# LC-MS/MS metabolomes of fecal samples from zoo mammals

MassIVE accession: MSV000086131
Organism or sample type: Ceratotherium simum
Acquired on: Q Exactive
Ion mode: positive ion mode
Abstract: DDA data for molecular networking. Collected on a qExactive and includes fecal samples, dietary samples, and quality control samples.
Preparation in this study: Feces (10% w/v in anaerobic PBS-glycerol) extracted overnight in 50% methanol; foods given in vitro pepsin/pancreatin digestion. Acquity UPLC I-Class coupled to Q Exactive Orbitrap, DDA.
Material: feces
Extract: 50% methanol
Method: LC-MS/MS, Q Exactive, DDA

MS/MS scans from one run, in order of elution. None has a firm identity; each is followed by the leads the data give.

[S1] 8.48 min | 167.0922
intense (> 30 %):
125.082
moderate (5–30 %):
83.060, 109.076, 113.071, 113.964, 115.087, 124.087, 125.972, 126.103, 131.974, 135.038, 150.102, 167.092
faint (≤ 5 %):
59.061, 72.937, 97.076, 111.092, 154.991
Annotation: Likely formula C7H10N4O ([M+H]+, ion C7H11N4O+). Confidence 0.73.
Structure candidates for C7H10N4O [M+H]+, most likely first: CC(=O)Nc1nnc(C)c(C)n1 (in silico), p=0.07; CC(=O)Nc1nc(C)nc(C)n1 (in silico), p=0.06; not listed, p=0.87
Fragment ions: 59.061 = C2H7N2+; 83.060 = C4H7N2+; 97.076 = C5H9N2+; 109.076 = C6H9N2+; 111.092 = C6H11N2+; 113.071 = C5H9N2O+; 124.087 = C6H10N3+; 125.082 = C5H9N4+; 167.092 = C7H11N4O+ (precursor)

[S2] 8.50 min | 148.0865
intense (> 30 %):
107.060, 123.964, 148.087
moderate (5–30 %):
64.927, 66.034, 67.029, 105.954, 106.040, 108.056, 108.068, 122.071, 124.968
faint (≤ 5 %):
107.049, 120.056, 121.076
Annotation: Ion formula probably C8H10N3+.

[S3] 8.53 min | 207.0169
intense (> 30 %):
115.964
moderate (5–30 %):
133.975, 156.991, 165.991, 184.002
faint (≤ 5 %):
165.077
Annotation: Reads as inorganic or metal-containing ion. A better scan would help confirm this. Confidence 0.78.

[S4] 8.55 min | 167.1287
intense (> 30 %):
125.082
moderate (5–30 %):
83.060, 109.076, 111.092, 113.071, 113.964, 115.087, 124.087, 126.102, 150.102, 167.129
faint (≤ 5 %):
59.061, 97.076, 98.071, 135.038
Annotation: Likely formula C8H14N4 ([M+H]+, ion C8H15N4+). Confidence 0.78.
Fragment ions: 59.061 = C2H7N2+; 83.060 = C4H7N2+; 97.076 = C5H9N2+; 98.071 = C4H8N3+; 109.076 = C6H9N2+; 111.092 = C6H11N2+; 124.087 = C6H10N3+; 125.082 = C5H9N4+; 126.102 = C6H12N3+; 150.102 = C8H12N3+; 167.129 = C8H15N4+ (precursor)

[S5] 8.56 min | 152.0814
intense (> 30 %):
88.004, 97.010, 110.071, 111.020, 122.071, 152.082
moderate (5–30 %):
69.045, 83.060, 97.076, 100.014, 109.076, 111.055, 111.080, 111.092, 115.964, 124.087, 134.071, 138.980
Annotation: Composition C7H10N3O+; not identified further. A better scan would help confirm this.

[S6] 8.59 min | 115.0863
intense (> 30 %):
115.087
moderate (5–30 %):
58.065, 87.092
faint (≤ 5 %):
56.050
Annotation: [M+H]+ of C5H10N2O; best candidate, uncertain: 1,3-Dimethyl-2-imidazolidinone, CN1CCN(C)C1=O. Confidence 0.68.
Structure candidates for C5H10N2O [M+H]+, most likely first: 1,3-Dimethyl-2-imidazolidinone, CN1CCN(C)C1=O, p=0.68; 1-methylpiperazin-2-one, CN1CCNCC1=O, p=0.07; not listed, p=0.25
Fragment ions: 56.050 = C3H6N+; 58.065 = C3H8N+; 87.092 = C4H11N2+; 115.087 = C5H11N2O+ (precursor)

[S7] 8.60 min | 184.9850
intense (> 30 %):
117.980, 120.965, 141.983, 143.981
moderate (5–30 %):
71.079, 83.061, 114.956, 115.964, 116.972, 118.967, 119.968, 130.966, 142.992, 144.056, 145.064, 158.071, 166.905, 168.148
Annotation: Reads as inorganic or metal-containing ion. Confidence 0.80.

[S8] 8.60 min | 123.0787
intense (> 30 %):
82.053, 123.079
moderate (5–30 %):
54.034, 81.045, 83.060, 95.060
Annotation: Low-mass fragments fit 95.060 C5H7N2+, 83.060 C4H7N2+, 81.045 C4H5N2+, 54.034 C3H4N+. Formula: undetermined. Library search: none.
